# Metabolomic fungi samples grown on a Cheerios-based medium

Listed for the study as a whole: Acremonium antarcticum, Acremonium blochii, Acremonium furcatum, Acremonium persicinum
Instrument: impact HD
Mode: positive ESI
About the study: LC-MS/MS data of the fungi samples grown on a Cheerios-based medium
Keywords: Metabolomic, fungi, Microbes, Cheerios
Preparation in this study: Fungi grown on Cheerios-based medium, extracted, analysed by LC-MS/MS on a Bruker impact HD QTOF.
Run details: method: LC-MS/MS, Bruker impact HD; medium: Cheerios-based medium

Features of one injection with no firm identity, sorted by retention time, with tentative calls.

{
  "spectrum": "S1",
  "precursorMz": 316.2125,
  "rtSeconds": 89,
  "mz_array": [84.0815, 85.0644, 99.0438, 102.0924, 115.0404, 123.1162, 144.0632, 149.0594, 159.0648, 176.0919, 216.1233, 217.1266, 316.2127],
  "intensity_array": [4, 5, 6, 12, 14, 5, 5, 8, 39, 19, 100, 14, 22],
  "ion": ["C5H10N+", "C5H9O+", "C5H7O2+", "", "", "C9H15+", "", "C9H9O2+", "C7H11O4+", "C7H14NO4+", "C10H18NO4+", "", "precursor"]
}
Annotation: [M+H]+ of C16H29NO5; best candidate, uncertain: COC(=O)CCC(=O)OCCN1C(C)(C)CC(O)CC1(C)C. Estimated probability 0.54.
Candidates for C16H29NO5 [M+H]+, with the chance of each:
COC(=O)CCC(=O)OCCN1C(C)(C)CC(O)CC1(C)C, p=0.54
C=C(CC(=O)OC)OOCCN1C(C)(C)CC(O)CC1(C)C, p=0.06
COC(=O)CCC(=O)OCCN1C(C)(C)CCC(O)C1(C)C, p=0.03
other, p=0.37

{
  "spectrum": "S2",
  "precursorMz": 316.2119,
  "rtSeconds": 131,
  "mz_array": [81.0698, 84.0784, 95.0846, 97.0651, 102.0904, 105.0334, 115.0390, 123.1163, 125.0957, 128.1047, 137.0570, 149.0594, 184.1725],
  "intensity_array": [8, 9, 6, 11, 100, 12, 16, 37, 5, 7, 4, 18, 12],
  "ion": ["C6H9+", "", "C7H11+", "C6H9O+", "C5H12NO+", "C7H5O+", "C5H7O3+", "C9H15+", "C8H13O+", "", "", "C9H9O2+", ""]
}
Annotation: Ion C16H30NO5+, likely [M+H]+ of C16H29NO5; structure open. Class: Fatty Acyls. Estimated probability 0.88.
Candidates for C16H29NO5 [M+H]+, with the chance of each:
COC(=O)CCC(=O)OCCN1C(C)(C)CC(O)CC1(C)C, p=0.21
COC(=O)CCC(=O)OC1CC(C)(C)N(CCO)C(C)(C)C1 (in silico), p=0.06
other, p=0.73

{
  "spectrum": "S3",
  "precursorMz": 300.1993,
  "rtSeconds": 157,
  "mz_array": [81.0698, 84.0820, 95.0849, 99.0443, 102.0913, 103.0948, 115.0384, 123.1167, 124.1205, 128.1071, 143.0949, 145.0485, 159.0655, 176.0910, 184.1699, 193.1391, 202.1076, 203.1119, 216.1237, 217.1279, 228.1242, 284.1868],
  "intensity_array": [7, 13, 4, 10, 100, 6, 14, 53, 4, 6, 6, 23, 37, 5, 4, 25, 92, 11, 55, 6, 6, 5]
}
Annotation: Likely magnesium adduct ion: MgC12H31NO4Na+. Estimated probability 0.56.

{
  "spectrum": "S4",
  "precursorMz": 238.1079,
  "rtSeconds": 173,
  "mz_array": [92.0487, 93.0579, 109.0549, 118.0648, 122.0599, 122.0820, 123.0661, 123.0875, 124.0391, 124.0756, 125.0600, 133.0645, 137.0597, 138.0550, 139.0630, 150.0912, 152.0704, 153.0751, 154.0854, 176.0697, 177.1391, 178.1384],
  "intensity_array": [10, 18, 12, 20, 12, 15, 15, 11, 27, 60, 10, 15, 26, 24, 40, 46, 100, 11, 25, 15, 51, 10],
  "ion": ["C6H6N+", "C6H7N+•", "", "C8H8N+", "C7H8NO+", "C4H12NO3+", "", "", "C6H6NO2+", "C7H10NO+", "C7H9O2+", "C9H9O+", "C8H9O2+", "C7H8NO2+", "C7H9NO2+•", "C9H12NO+ (loss of C3H4O3)", "C8H10NO2+ (loss of C4H6O2)", "", "C8H12NO2+ (loss of C4H4O2)", "C10H10NO2+ (loss of C2H6O2)", "", ""]
}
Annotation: Ion C12H16NO4+, likely [M+H]+ of C12H15NO4; structure open. Class: Benzene and substituted derivatives. Estimated probability 0.87.
Candidates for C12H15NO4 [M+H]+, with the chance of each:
N-(2,4-dimethoxyphenyl)-3-oxobutanamide, COc1ccc(NC(=O)CC(C)=O)c(OC)c1, p=0.17
other, p=0.83

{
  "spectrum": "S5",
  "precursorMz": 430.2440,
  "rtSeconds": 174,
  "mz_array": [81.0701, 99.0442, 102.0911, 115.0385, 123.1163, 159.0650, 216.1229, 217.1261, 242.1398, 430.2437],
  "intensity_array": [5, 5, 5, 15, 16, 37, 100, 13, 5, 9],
  "ion": ["C6H9+", "C5H7O2+", "C5H12NO+", "C5H7O3+ (*C(=O)CCC(=O)OC)", "C9H15+", "C7H11O4+ (*CCOC(=O)CCC(=O)OC)", "C10H18NO4+", "", "", "precursor"]
}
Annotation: [M+H]+ of C21H35NO8, probably COC(=O)CCC(=O)OCCN1C(C)(C)CC(OC(=O)CCC(=O)OC)CC1(C)C. Class: Carboxylic acids and derivatives. Estimated probability 0.78.
Candidates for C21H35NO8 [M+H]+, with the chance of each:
COC(=O)CCC(=O)OCCN1C(C)(C)CC(OC(=O)CCC(=O)OC)CC1(C)C, p=0.78
other, p=0.22

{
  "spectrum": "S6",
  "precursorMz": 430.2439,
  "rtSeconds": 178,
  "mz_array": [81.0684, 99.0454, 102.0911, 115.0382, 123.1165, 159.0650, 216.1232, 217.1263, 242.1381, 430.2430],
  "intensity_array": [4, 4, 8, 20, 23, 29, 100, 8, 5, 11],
  "ion": ["", "", "C5H12NO+", "C5H7O3+ (*C(=O)CCC(=O)OC)", "C9H15+", "C7H11O4+ (*CCOC(=O)CCC(=O)OC)", "C10H18NO4+", "", "C12H20NO4+", "precursor"]
}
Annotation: [M+H]+ of C21H35NO8, probably COC(=O)CCC(=O)OCCN1C(C)(C)CC(OC(=O)CCC(=O)OC)CC1(C)C. Class: Carboxylic acids and derivatives. Estimated probability 0.78.
Candidates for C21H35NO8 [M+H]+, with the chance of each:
COC(=O)CCC(=O)OCCN1C(C)(C)CC(OC(=O)CCC(=O)OC)CC1(C)C, p=0.78
other, p=0.22

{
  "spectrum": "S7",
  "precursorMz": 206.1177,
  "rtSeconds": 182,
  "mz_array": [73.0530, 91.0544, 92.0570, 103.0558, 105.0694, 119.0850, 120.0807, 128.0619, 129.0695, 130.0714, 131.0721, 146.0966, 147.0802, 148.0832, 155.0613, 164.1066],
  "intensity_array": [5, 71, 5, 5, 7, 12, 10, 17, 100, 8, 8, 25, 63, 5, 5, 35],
  "ion": ["", "C7H7+", "", "", "C8H9+", "C9H11+ (loss of C3H5NO2)", "C8H10N+ (loss of C4H6O2)", "C10H8+•", "C10H9+ (loss of C2H7NO2)", "", "", "C10H12N+ (loss of C2H4O2)", "C10H11O+ (loss of C2H5NO)", "", "", "C10H14NO+ (loss of C2H2O)"]
}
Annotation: [M+H]+ of C12H15NO2; best candidate, uncertain: N-(3-oxo-1-phenylbutan-2-yl)acetamide, CC(=O)NC(Cc1ccccc1)C(C)=O. Class: Benzene and substituted derivatives. Estimated probability 0.61.
Candidates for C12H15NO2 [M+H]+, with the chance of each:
N-(3-oxo-1-phenylbutan-2-yl)acetamide, CC(=O)NC(Cc1ccccc1)C(C)=O, p=0.61
other, p=0.39

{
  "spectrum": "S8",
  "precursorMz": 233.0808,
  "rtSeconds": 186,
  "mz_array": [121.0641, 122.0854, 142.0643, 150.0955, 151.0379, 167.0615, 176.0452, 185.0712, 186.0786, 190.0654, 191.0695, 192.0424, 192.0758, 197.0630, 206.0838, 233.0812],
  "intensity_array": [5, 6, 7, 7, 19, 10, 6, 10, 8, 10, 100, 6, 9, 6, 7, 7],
  "ion": ["C8H9O+", "", "", "", "C8H7O3+ (loss of C5H6O)", "", "", "", "", "", "C11H11O3+ (loss of C2H2O)", "", "", "", "", "precursor"]
}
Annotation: Ion C13H13O4+, likely [M+H]+ of C13H12O4; structure open. This scan alone may not settle the call. Estimated probability 0.73.

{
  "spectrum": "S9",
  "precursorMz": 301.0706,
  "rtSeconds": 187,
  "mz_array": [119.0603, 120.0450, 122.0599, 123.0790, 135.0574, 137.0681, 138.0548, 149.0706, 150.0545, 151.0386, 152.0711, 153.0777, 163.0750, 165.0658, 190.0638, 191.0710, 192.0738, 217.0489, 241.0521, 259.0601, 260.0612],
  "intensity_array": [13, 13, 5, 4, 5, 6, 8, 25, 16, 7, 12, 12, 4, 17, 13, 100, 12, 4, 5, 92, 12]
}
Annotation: The ion is C16H13O6+.

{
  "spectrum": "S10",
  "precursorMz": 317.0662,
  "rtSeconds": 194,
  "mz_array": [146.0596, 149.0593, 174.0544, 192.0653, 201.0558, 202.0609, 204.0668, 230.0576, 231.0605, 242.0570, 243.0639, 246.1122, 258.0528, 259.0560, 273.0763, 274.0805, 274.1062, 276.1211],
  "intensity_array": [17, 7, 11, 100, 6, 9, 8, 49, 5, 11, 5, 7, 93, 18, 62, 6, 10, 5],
  "ion": ["", "C9H9O2+", "", "", "", "", "", "C13H10O4+•", "", "C14H10O4+•", "", "", "C14H10O5+•", "", "C15H13O5+ (loss of CO2)", "", "", ""]
}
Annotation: The ion is C16H13O7+. This scan alone may not settle the call. Estimated probability 0.96.

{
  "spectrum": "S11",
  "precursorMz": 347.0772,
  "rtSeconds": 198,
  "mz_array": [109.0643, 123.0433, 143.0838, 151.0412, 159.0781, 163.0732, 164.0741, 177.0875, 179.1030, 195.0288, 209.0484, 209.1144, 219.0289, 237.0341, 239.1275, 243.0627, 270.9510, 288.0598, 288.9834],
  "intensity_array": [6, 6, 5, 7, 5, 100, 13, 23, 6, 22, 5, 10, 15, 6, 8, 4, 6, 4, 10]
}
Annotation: No annotation.

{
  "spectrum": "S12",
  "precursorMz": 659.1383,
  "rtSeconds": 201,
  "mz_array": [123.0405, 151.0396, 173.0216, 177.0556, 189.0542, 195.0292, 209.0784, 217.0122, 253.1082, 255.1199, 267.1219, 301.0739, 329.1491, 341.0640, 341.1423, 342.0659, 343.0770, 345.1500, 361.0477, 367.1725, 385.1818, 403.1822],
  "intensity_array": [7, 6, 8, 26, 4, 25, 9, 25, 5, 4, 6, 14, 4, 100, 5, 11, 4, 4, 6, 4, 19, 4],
  "ion": ["", "C8H7O3+", "C8H6NaO3+", "", "C11H9O3+", "C9H7O5+", "C9H14NaO4+", "", "", "", "C14H19O5+", "", "", "", "", "", "", "", "", "", "", ""]
}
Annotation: Best ion formula, uncertain: C32H28NaO14+. Estimated probability 0.80.

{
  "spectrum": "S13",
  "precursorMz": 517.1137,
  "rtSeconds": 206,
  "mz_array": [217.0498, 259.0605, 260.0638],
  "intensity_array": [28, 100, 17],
  "ion": ["C12H9O4+", "C14H11O5+", ""]
}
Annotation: Best ion formula, uncertain: C28H21O10+. Estimated probability 0.59.

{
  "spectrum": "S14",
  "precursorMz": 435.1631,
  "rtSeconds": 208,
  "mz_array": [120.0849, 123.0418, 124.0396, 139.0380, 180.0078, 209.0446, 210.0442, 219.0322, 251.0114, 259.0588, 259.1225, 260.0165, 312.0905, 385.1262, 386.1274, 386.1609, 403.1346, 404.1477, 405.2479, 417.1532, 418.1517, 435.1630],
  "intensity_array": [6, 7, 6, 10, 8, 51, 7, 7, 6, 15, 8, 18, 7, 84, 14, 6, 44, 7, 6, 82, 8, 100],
  "ion": ["", "", "", "C7H7O3+", "", "C10H9O5+", "", "", "", "", "", "C9H8O9+•", "", "", "", "", "C19H24NaO8+ (loss of CH4O)", "", "", "C20H26NaO8+ (loss of H2O)", "", "precursor"]
}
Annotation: Ion C20H28NaO9+, likely [M+Na]+ of C20H28O9; structure open. This scan alone may not settle the call. Estimated probability 0.71.

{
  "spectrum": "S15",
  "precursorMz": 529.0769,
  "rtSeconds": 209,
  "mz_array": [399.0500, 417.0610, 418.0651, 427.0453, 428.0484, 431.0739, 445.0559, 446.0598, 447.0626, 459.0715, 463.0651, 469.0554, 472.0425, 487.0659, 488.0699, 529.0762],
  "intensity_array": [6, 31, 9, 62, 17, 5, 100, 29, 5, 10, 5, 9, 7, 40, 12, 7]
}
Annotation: Precursor loses C2H2O to 487.0659. Tentative formulas, best first: C26H18NaO11+, score 0.08.
